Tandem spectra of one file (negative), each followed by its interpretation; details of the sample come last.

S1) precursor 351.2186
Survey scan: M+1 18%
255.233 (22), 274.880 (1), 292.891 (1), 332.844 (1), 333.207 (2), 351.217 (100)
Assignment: Ion formula probably C20H31O5-. Observed at 2.0 min. Energy setting: 30.

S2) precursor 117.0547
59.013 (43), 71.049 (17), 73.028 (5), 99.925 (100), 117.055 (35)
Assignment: The ion is C5H9O3-. The spectrum may be mixed. Observed at 3.4 min. Energy setting: 30.

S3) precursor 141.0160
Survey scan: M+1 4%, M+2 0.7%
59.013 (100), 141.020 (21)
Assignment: Ion formula probably C4H6NaO4-. Another ion of the same compound would help confirm this. Observed at 2.7 min. Energy setting: 30.
Peaks: 59.013 C2H3O2-

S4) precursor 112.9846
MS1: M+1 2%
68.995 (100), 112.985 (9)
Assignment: Tentatively Trifluoroacetic acid, O=C(O)C(F)(F)F (C2HF3O2, [M-H]-). Observed at 3.3 min. Energy setting: 30.
Peaks: 68.995 CF3-; 112.985 C2F3O2- precursor
Chance of each structure for C2HF3O2 [M-H]-: Trifluoroacetic acid, O=C(O)C(F)(F)F (0.65); other (0.35)

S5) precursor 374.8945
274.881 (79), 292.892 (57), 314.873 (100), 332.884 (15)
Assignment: Reads as inorganic or metal-containing ion. Observed at 1.7 min. Energy setting: 30.

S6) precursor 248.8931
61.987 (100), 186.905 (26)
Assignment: Reads as inorganic or metal-containing ion. Observed at 1.6 min. Energy setting: 30.

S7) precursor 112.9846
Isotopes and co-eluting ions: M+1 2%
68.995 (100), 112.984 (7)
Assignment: Likely Trifluoroacetic acid, O=C(O)C(F)(F)F (C2HF3O2, [M-H]-). Class: Carboxylic acids and derivatives. This scan alone may not settle the call. Observed at 1.9 min. Energy setting: 30.
Peaks: 68.995 CF3-; 112.984 C2F3O2- precursor
Chance of each structure for C2HF3O2 [M-H]-: Trifluoroacetic acid, O=C(O)C(F)(F)F (0.77); other (0.23)

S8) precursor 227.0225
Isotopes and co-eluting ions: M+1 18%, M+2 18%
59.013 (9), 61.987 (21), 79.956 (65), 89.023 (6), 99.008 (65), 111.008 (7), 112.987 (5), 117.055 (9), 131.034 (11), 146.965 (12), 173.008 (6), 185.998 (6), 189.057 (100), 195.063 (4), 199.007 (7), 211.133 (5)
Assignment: Ion formula probably C6H11O7S-. The call may need more than this one scan. Observed at 2.5 min. Energy setting: 30.
Peaks: 59.013 C2H3O2-; 89.023 C3H5O3-; 99.008 C4H3O3-; 111.008 C5H3O3-; 112.987 C4HO4-; 117.055 C5H9O3-; 131.034 C5H7O4-; 173.008 C6H5O6-

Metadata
Sample origin: Mus musculus
Instrument: Thermo Q Exactive HF-X Orbitrap
Genotype: wild type
Extract: acetonitrile/methanol/water 4/4/2
Method: HILIC negative mode
Material: Liver
Treatment: fed (control)
Sample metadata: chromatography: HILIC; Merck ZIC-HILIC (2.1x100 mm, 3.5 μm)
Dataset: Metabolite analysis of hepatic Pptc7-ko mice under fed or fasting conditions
